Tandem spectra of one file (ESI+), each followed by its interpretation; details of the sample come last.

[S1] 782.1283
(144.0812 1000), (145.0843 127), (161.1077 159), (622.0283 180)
By mass alone: 161.1077 C10H13N2+, 144.0812 C10H10N+. Retention 100 s.

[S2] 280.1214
(83.0485 217) [C5H7O+], (84.0814 773) [C5H10N+], (91.0214 499) [C3H7OS+], (98.0594 175) [C5H8NO+], (100.0755 415) [C5H10NO+], (101.0602 1000) [C5H9O2+], (103.0225 298), (110.0699 155), (112.0755 413) [C6H10NO+], (118.0862 294) [C5H12NO2+], (127.0223 713) [C6H7OS+], (130.0873 449) [C6H12NO2+], (136.0738 307), (142.0872 641) [C7H12NO2+], (150.0918 324) [C9H12NO+], (160.0965 254) [C7H14NO3+], (163.0429 739) [C6H11O3S+], (178.0865 281) [C10H12NO2+], (179.0908 155) [C7H15O5+], (196.0977 951) [C10H14NO3+ loss of CH8O2S], (197.1076 159), (244.0993 370)
Tentative composition C11H22NO5S+. Retention 31 s.

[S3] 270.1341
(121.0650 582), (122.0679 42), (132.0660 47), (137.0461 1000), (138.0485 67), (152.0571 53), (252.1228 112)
Composition C13H20NO5+; not identified further. This scan alone may not settle the call. Retention 27 s.

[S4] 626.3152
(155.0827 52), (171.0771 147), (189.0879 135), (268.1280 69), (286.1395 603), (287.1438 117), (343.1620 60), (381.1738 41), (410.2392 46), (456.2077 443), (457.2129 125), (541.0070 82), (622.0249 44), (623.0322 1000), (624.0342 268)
Tentative composition C27H44N7O10+. Retention 161 s.

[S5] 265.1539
(70.0662 68) [C4H8N+], (72.0821 149), (84.0826 40), (86.0969 100) [C5H12N+], (103.0549 120) [C8H7+], (116.0708 266) [C5H10NO2+], (120.0812 1000) [C8H10N+], (121.0841 95), (166.0881 60)
[M+H]+ of C14H20N2O3; a weak lead is Phenylalanylvaline, CC(C)C(NC(=O)C(N)Cc1ccccc1)C(=O)O or something close to it. Class: Carboxylic acids and derivatives. Retention 159 s.
Possible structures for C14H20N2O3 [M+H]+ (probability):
  0.52 Phenylalanylvaline, CC(C)C(NC(=O)C(N)Cc1ccccc1)C(=O)O
  0.48 not listed

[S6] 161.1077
(115.0544 139) [C9H7+ loss of CH6N2], (117.0682 193), (127.0543 72), (143.0728 329) [C10H9N+•], (144.0805 1000) [C10H10N+ loss of NH3], (145.0833 111), (155.0606 110)
Likely Tryptamine, NCCc1c[nH]c2ccccc12 (C10H12N2, [M+H]+). Class: Indoles and derivatives. Retention 101 s.
Possible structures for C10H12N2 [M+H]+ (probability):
  0.83 Tryptamine, NCCc1c[nH]c2ccccc12
  0.17 not listed

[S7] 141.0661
(68.0501 79) [C4H6N+ loss of C2H3NO2], (81.0453 1000) [C4H5N2+ (piece *Cc1c[nH]cn1)], (82.0505 93), (95.0605 758) [C5H7N2+ loss of CH2O2], (96.0636 56), (123.0560 178) [C6H7N2O+ loss of H2O]
Likely imidazole propionate, O=C(O)CCc1c[nH]cn1 (C6H8N2O2, [M+H]+). Class: Azoles. Retention 17 s.
Possible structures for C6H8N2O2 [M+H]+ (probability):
  0.71 imidazole propionate, O=C(O)CCc1c[nH]cn1
  0.29 not listed

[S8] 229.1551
(70.0660 158) [C4H8N+], (96.0814 45) [C6H10N+], (114.0557 125) [C5H8NO2+], (142.0864 1000) [C7H12NO2+ loss of C4H9NO], (143.0904 63), (229.1549 900) [precursor]
Tentatively Tmap, CC(C(=O)N1CCCC1C(=O)[O-])[N+](C)(C)C (C11H21N2O3, [M]+). Retention 27 s.
Possible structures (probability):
  0.68 Tmap, CC(C(=O)N1CCCC1C(=O)[O-])[N+](C)(C)C as [M]+
  0.03 C[N+](C)(C)CCC(=O)N1CCCC1C(=O)O as [M]+ (in silico)
  0.29 not listed

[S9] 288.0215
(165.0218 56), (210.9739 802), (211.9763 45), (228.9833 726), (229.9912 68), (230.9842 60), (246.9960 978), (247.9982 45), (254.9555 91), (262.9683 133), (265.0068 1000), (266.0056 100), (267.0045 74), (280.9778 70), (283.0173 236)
Reads as metal adduct ion. Retention 69 s.

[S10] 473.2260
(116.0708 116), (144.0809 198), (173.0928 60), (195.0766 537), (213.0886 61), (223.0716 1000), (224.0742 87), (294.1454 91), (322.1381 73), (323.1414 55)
By mass alone: 173.0928 C7H13N2O3+, 144.0809 C10H10N+, 116.0708 C5H10NO2+. Retention 102 s.

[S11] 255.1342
(84.0824 101), (94.0642 68), (105.0702 65) [C8H9+], (120.0813 65) [C8H10N+], (132.0806 59) [C9H10N+], (133.0884 114) [C9H11N+•], (143.0720 41), (146.0968 68) [C10H12N+], (148.1125 1000) [C10H14N+], (149.1154 98), (158.0961 100) [C11H12N+ loss of CH7NO4], (160.1001 46), (163.1237 41) [C10H15N2+ loss of C2H4O4], (175.1231 215) [C11H15N2+ loss of CH4O4], (176.1080 44) [C11H14NO+ loss of CH5NO3]
C12H19N2O4+; most likely C12H18N2O4 as [M+H]+. No structure assigned. Retention 72 s.
Possible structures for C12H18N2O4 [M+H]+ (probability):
  0.30 pyrraline, NC(CCCCn1c(C=O)ccc1CO)C(=O)O
  0.70 not listed

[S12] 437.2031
(116.0708 148) [C5H10NO2+], (195.0766 1000) [C9H11N2O3+], (196.0797 89), (223.0714 773) [C10H11N2O4+], (224.0744 106), (232.1456 44) [C13H18N3O+]
Tentative composition C20H29N4O7+. Retention 159 s.

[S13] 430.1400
(72.0804 41) [C4H10N+], (86.0966 55) [C5H12N+], (97.0295 61) [C5H5O2+], (115.0360 45), (133.0496 160) [C5H9O4+], (136.0617 1000) [C5H6N5+], (137.0642 83), (141.0658 84) [C6H9N2O2+], (145.0314 229) [C6H9O2S+], (159.0761 41) [C6H11N2O3+], (163.0416 122), (171.0757 69), (217.1167 56), (268.1077 49)
Tentative composition C16H24N5O7S+. This scan alone may not settle the call. Retention 143 s.
Possible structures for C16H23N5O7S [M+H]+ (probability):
  0.11 CSCC1OC(n2cnc3c(NC4OC(CO)C(O)C4O)ncnc32)C(O)C1O (in silico)
  0.89 not listed

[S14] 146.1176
(84.0807 240) [C5H10N+ loss of C2H6O2], (84.9602 122), (87.0446 1000) [C4H7O2+ loss of C3H9N], (113.0296 61), (146.1174 597) [precursor]
Tentatively Acetylcholine, CC(=O)OCC[N+](C)(C)C (C7H16NO2, [M]+). Retention 14 s.
Possible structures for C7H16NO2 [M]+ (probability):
  0.56 Acetylcholine, CC(=O)OCC[N+](C)(C)C
  0.09 Deoxycarnitine, C[N+](C)(C)CCCC(=O)O
  0.35 not listed

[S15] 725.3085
(86.0568 49), (173.0916 733) [C7H13N2O3+], (174.0922 68), (201.0877 131) [C8H13N2O4+], (215.1025 192) [C9H15N2O4+], (231.1335 1000) [C10H19N2O4+], (232.1396 69), (305.1333 107) [C24H17+], (314.1371 103), (333.1295 529) [C13H21N2O8+], (334.1339 116), (344.1817 165) [C15H26N3O6+], (431.2121 176) [C17H35O12+], (432.2228 82) [C20H34NO9+], (446.1738 48), (476.2227 468), (477.2271 79), (563.2559 902), (564.2589 285), (565.2579 62), (605.2694 155), (725.3190 101)
Tentative composition C29H49N4O17+. Retention 33 s.

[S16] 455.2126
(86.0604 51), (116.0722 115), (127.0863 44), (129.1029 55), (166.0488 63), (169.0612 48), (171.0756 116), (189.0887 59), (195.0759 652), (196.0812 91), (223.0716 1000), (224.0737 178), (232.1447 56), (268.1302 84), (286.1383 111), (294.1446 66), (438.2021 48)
By mass alone: 129.1029 C6H13N2O+, 86.0604 C4H8NO+. Retention 138 s.

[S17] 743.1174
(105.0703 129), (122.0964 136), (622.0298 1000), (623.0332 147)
By mass alone: 122.0964 C8H12N+, 105.0703 C8H9+. Retention 53 s.

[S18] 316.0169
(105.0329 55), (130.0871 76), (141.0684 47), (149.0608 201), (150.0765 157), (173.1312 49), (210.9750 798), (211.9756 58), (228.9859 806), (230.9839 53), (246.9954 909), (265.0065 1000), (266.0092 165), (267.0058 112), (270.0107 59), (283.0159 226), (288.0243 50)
No annotation. Retention 68 s.

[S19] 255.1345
(82.0653 48) [C5H8N+], (84.0814 77) [C5H10N+], (94.0641 118), (105.0699 100) [C8H9+], (120.0815 221) [C8H10N+], (122.0610 70) [C7H8NO+], (132.0810 81) [C9H10N+], (133.0891 89), (134.0954 76), (143.0739 42), (146.0969 95) [C10H12N+], (148.1124 1000) [C10H14N+], (149.1157 127), (158.0967 187) [C11H12N+ loss of CH7NO4], (163.1231 73) [C10H15N2+ loss of C2H4O4], (175.1228 264) [C11H15N2+ loss of CH4O4], (176.1073 52) [C11H14NO+ loss of CH5NO3]
C12H19N2O4+; most likely C12H18N2O4 as [M+H]+. No structure assigned. Retention 71 s.
Possible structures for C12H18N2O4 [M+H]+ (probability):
  0.30 pyrraline, NC(CCCCn1c(C=O)ccc1CO)C(=O)O
  0.70 not listed

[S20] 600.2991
(143.1190 94) [C7H15N2O+], (144.0634 108), (155.0819 193) [C7H11N2O2+], (171.0775 412) [C7H11N2O3+], (177.0507 104) [C5H9N2O5+], (185.0933 101) [C8H13N2O3+], (189.0867 568) [C7H13N2O4+], (242.1140 519) [C10H16N3O4+], (260.1226 609) [C8H16N6O4+•], (261.1262 120), (284.1243 202) [C12H18N3O5+], (299.1375 101), (310.1749 86), (317.1467 162) [C12H21N4O6+], (355.1634 119) [C17H25NO7+•], (384.2252 74) [C17H30N5O5+], (399.1867 187), (412.1799 99) [C12H26N7O9+], (412.2182 93), (430.1930 1000) [C17H28N5O8+], (431.1943 216), (459.1898 75)
C25H42N7O10+; most likely C25H41N7O10 as [M+H]+. No structure assigned. Retention 155 s.

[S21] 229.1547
(70.0659 141) [C4H8N+], (96.0803 56) [C6H10N+], (114.0552 91) [C5H8NO2+], (114.0923 56) [C6H12NO+], (124.0759 51) [C7H10NO+], (142.0861 1000) [C7H12NO2+ loss of C4H9NO], (143.0885 54), (170.0798 48), (229.1546 926) [precursor]
Tentatively Tmap, CC(C(=O)N1CCCC1C(=O)[O-])[N+](C)(C)C (C11H21N2O3, [M]+). Retention 26 s.
Possible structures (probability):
  0.68 Tmap, CC(C(=O)N1CCCC1C(=O)[O-])[N+](C)(C)C as [M]+
  0.03 C[N+](C)(C)CCC(=O)N1CCCC1C(=O)O as [M]+ (in silico)
  0.29 not listed

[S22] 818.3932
(98.0584 55), (133.0469 46), (136.0771 191), (204.0845 59), (211.1129 43) [C15H15O+], (231.1361 119) [C11H15N6+], (233.1283 261) [C13H17N2O2+], (234.1343 69), (261.1232 124) [C14H17N2O3+], (262.1236 73) [C18H16NO+], (328.1514 136), (332.1777 53) [C9H26N5O8+], (374.1778 59), (407.1873 47), (425.2014 45), (558.2762 559) [C24H40N5O10+], (559.2814 138), (560.2737 42) [C27H38N5O8+], (588.2739 69), (655.3331 324), (656.3351 109), (818.3936 1000) [precursor]
Tentative composition C38H56N7O13+. Retention 163 s.

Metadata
Sample origin: Acinonyx jubatus
MS platform: maXis
Sample metadata: health: unhealthy (liver necrosis syndrome or other condition); material: feces; treatment: pre-transition diet
Title: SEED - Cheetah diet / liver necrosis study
